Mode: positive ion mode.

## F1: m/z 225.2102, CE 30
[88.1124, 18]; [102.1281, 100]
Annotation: No annotation. tR 22 s.

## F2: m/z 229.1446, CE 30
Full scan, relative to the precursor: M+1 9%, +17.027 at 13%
[71.0494, 3]; [81.0702, 8] <C6H9+>; [83.0859, 7] <C6H11+>; [85.0649, 3]; [91.0546, 4] <C7H7+>; [93.0703, 9] <C7H9+>; [95.0493, 3]; [95.0860, 6] <C7H11+>; [103.0392, 3]; [107.0860, 48] <C8H11+>; [109.1016, 100] <C8H13+>; [111.0807, 4] <C7H11O+>; [119.0860, 8] <C9H11+>; [123.1173, 87] <C9H15+>; [133.1017, 11] <C10H13+ loss of C2H8O4>; [137.0965, 5] <C9H13O+ loss of C3H8O3>; [151.1124, 25] <C10H15O+ loss of C2H6O3>; [155.1072, 11] <C9H15O2+ loss of C3H6O2>; [168.1388, 3]; [169.1230, 22] <C10H17O2+ loss of C2H4O2>; [173.1179, 37] <C9H17O3+ loss of C3H4O>; [211.1459, 4]; [229.1441, 61] <precursor>
Annotation: C12H21O4+; most likely C12H20O4 as [M+H]+. No structure assigned. tR 27 s.

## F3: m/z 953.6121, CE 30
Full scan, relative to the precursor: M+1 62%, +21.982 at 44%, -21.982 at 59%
[488.2997, 100] <C26H43NNaO6+>; [488.3645, 2]; [488.3802, 2]
Annotation: [2M+Na]+ of C26H43NO6; probably glycocholic acid, CC(CCC(=O)NCC(=O)O)C1CCC2C3C(O)CC4CC(O)CCC4(C)C3CC(O)C12C or a near isomer. Class: Steroids and steroid derivatives. This ion alone may not settle the call. tR 31 s.

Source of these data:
Organism or sample type: Homo sapiens
Acquired on: Thermo Q Exactive Plus Orbitrap
Run details: material: jejunum lumen supernatant; time: time point 9; method: CSH, positive mode; factor: Time point 9
Data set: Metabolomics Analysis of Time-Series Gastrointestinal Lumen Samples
